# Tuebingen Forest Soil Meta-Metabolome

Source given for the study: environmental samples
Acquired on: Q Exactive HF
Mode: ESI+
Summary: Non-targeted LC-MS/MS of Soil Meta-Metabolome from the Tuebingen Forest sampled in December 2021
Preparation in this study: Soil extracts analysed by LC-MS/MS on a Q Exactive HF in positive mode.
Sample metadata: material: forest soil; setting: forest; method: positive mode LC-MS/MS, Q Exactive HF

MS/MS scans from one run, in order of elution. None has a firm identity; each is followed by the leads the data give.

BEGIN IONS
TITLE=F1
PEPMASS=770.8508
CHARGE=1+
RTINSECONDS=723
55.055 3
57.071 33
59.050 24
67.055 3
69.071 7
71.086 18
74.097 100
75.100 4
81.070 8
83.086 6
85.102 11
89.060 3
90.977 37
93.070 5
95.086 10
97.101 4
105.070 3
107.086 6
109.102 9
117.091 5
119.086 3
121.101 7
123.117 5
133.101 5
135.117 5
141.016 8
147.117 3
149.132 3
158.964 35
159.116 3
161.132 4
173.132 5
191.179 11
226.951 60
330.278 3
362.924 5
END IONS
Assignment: Small ions: 95.086 C7H11+, 85.102 C6H13+, 74.097 C4H12N+.

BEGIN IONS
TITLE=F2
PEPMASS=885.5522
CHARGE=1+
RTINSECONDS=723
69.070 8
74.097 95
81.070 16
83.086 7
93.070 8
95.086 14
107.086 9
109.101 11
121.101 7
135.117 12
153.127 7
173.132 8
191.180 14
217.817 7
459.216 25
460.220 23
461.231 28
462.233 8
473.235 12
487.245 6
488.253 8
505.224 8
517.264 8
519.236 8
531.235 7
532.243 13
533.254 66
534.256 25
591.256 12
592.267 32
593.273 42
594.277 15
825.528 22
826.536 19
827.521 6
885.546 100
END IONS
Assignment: Small ions: 95.086 C7H11+, 81.070 C6H9+, 74.097 C4H12N+.

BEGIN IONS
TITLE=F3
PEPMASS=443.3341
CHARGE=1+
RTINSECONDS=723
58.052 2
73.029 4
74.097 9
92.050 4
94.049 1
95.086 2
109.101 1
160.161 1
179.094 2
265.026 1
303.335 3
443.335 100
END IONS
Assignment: The ion is C23H48NaO6+. This ion alone may not settle the call.

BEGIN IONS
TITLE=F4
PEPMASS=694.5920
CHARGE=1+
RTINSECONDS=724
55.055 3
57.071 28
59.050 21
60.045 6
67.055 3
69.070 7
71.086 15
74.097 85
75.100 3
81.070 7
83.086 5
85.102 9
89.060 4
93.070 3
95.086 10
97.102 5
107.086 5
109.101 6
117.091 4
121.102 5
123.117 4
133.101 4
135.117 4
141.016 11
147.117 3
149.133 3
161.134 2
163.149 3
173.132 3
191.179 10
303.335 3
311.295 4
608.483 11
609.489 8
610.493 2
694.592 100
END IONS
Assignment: Small ions: 95.086 C7H11+, 74.097 C4H12N+, 71.086 C5H11+.

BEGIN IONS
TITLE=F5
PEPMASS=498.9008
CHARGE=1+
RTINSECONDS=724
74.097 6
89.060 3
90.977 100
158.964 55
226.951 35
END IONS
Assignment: Likely salt cluster ion: C7H3O10F6Na6+.

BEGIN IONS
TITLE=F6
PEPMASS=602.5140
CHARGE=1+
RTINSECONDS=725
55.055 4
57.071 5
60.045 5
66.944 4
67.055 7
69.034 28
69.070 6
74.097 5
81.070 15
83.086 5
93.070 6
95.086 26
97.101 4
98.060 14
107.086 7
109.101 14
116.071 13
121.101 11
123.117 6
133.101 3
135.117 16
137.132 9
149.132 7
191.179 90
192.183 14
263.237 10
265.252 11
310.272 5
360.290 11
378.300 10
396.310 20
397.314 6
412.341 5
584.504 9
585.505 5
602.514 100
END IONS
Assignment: Peaks explained: 191.179 C14H23+, 135.117 C10H15+, 95.086 C7H11+, 69.034 C4H5O+. Best ion formula, uncertain: C38H68NO4+.

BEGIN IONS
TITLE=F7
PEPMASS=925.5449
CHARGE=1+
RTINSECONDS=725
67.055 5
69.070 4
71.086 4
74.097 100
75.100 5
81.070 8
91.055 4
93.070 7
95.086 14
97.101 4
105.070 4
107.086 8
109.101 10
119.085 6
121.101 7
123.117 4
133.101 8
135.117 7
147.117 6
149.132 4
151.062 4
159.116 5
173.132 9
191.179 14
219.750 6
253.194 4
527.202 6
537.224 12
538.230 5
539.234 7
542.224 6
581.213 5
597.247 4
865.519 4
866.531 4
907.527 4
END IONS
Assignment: Best ion formula, uncertain: C55H74N4NaO7+. This ion alone may not settle the call.

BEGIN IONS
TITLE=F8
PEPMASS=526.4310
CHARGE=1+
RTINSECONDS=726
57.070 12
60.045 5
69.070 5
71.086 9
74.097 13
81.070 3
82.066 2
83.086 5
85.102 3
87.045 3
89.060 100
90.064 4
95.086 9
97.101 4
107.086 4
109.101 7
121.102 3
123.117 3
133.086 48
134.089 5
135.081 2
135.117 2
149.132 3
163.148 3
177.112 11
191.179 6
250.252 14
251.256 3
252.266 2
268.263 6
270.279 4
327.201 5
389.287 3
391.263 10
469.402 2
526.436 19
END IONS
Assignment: Assigned ions: 95.086 C7H11+, 57.070 C4H9+. Best ion formula, uncertain: C27H60NO8+.
Possible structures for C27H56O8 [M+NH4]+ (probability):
  24% CCCCCCCCCCCCCOCCOCCOCCOCCOCCOCCOCCO
  3% CC(C)CCCCCCCCCCOCCOCCOCCOCCOCCOCCOCCO
  3% CCCCCCCCCCCC(C)OCCOCCOCCOCCOCCOCCOCCO (in silico)
  70% none of these

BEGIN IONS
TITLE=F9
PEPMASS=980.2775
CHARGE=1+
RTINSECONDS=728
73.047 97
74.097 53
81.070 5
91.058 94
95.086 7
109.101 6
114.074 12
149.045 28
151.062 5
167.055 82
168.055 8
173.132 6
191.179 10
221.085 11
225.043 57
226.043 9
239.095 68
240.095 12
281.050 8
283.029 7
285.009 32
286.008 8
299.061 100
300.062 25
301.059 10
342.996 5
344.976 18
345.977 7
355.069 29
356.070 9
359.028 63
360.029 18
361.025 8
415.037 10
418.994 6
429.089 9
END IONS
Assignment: Likely siloxane background ion.

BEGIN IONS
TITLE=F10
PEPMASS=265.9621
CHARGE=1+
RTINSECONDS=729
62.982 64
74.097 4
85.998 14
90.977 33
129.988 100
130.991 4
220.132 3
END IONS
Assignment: Likely inorganic or metal-containing ion.

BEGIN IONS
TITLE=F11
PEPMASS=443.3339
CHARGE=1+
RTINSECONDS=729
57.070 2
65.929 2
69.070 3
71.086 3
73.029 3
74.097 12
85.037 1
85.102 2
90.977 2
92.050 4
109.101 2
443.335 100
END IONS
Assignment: The ion is C23H48NaO6+. This ion alone may not settle the call.

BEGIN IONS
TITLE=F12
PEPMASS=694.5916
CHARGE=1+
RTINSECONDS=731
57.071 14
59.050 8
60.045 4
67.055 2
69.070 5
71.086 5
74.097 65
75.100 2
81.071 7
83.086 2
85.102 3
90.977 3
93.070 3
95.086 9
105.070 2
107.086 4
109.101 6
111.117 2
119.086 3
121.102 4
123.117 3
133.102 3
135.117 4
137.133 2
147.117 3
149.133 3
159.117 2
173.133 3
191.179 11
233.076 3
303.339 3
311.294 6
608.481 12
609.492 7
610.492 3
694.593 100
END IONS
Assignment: Small ions: 109.101 C8H13+, 95.086 C7H11+, 74.097 C4H12N+. Candidate ion formulas, none certain: C49H76NO+ 0.25.

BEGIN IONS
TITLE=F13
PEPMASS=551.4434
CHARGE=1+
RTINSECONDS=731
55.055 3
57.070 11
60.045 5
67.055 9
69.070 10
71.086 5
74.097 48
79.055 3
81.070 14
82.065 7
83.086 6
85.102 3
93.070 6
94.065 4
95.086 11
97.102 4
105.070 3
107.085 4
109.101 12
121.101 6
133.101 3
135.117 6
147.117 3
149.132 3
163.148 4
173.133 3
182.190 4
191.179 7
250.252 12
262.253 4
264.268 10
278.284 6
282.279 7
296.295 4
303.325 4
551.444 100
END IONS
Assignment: The ion is C35H60NaO3+. Class: Prenol lipids. This ion alone may not settle the call.

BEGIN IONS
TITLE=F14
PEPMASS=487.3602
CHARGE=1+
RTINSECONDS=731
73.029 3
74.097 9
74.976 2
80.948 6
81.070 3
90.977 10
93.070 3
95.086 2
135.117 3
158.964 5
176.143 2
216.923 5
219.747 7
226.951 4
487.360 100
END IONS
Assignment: The ion is C25H52NaO7+. This ion alone may not settle the call.

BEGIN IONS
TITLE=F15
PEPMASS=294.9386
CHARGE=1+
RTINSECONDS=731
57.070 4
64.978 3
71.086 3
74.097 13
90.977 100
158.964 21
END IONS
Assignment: Likely inorganic or metal-containing ion.

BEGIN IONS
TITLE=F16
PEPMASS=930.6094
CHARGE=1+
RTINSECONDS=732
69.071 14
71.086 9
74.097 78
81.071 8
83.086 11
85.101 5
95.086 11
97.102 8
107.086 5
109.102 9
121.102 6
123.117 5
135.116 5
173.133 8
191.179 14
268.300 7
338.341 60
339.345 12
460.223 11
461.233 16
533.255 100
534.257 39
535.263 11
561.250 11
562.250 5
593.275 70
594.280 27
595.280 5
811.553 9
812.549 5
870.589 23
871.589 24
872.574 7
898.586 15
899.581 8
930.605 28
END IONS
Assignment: Neutral losses: CH4O to 898.586. Small ions: 95.086 C7H11+, 83.086 C6H11+, 74.097 C4H12N+.
